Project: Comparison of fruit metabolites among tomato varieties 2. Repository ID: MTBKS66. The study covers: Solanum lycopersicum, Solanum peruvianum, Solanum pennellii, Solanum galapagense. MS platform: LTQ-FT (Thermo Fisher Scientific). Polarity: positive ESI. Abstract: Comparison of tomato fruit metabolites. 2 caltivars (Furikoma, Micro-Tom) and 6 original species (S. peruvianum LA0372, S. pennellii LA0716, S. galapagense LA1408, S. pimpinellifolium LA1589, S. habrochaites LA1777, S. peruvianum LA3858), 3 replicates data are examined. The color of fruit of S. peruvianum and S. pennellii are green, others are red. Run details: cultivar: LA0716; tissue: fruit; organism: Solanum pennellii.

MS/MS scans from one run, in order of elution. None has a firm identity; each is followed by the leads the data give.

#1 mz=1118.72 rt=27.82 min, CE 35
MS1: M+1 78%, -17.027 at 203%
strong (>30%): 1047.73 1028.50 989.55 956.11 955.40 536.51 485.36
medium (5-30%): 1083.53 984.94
Tentative composition C60H96N9O11+. This ion alone may not settle the call.

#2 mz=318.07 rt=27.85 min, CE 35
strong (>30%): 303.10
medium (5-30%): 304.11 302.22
Tentative composition C16H13O7+. What was isolated is the M+1 isotope of that ion.

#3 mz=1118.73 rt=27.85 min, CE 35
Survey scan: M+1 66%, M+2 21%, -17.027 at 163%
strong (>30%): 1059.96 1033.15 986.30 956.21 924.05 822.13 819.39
Tentative composition C60H96N9O11+. This ion alone may not settle the call.

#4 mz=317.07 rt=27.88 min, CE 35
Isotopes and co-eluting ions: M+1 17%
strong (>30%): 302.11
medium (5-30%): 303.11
Tentative composition C16H13O7+. A better scan would help confirm this.

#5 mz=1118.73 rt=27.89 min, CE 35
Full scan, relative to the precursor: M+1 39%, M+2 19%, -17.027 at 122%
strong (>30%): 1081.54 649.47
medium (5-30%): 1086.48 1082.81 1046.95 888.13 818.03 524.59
Tentative composition C60H96N9O11+. This ion alone may not settle the call.

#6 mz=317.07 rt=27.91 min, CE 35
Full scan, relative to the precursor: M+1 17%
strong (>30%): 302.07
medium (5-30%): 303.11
Tentative composition C16H13O7+. A better scan would help confirm this.

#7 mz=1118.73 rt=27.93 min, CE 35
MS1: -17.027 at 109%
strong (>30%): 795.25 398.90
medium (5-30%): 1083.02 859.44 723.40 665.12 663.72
Tentative composition C60H96N9O11+. This ion alone may not settle the call.

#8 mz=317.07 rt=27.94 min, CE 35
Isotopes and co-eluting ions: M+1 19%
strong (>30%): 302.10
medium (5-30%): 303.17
Tentative composition C16H13O7+. A better scan would help confirm this.

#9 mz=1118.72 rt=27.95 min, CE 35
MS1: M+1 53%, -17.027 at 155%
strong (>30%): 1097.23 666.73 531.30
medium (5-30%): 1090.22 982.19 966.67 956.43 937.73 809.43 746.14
Tentative composition C60H96N9O11+. This ion alone may not settle the call.

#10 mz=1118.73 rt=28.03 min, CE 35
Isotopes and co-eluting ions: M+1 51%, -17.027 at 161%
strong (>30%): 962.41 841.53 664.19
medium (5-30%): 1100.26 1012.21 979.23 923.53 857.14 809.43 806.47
Tentative composition C60H96N9O11+. This ion alone may not settle the call.

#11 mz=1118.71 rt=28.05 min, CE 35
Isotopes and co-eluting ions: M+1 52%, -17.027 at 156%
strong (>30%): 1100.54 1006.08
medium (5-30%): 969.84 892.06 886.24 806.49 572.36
Tentative composition C60H96N9O11+. This ion alone may not settle the call.

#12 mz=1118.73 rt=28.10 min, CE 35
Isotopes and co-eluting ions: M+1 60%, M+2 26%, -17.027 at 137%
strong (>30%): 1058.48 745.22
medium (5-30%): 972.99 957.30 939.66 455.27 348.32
Tentative composition C60H96N9O11+. This ion alone may not settle the call.

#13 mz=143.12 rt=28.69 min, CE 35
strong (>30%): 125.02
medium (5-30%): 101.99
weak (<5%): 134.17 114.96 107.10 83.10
Tentative composition C7H15N2O+. The spectrum may be mixed.

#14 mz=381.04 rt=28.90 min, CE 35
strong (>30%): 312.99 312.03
Likely inorganic or metal-containing ion. A better scan would help confirm this.

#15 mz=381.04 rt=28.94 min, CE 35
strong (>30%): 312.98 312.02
Likely inorganic or metal-containing ion. A better scan would help confirm this.

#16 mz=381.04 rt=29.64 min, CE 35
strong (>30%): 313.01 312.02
Likely inorganic or metal-containing ion. A better scan would help confirm this.

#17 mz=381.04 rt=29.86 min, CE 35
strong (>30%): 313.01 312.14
Likely inorganic or metal-containing ion. A better scan would help confirm this.

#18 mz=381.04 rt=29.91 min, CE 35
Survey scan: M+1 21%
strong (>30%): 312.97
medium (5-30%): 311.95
Likely inorganic or metal-containing ion. A better scan would help confirm this.

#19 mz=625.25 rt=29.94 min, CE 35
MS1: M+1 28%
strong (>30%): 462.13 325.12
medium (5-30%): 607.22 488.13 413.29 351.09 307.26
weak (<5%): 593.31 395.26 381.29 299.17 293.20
Tentatively Grossamide or its isomer, COc1cc(C2Oc3c(OC)cc(C=CC(=O)NCCc4ccc(O)cc4)cc3C2C(=O)NCCc2ccc(O)cc2)ccc1O or a related isomer (C36H36N2O8, [M+H]+). A better scan would help confirm this.
Structure candidates for C36H36N2O8 [M+H]+, most likely first: Grossamide or its isomer, COc1cc(C2Oc3c(OC)cc(C=CC(=O)NCCc4ccc(O)cc4)cc3C2C(=O)NCCc2ccc(O)cc2)ccc1O (0.27); Heliotropamide, COc1cc(C=C2C(=O)N(CCc3ccc(O)cc3)C(c3ccc(O)c(OC)c3)C2C(=O)NCCc2ccc(O)cc2)ccc1O (0.04); COc1ccc(C2Oc3c(O)cc(C=CC(=O)NCCc4ccc(O)cc4)cc3C2C(=O)NCCc2ccc(O)cc2)cc1OC (0.04); COc1cc(O)cc(C2Oc3c(OC)cc(C=CC(=O)NCCc4ccc(O)cc4)cc3C2C(=O)NCCc2ccc(O)cc2)c1 (0.03); other (0.62)
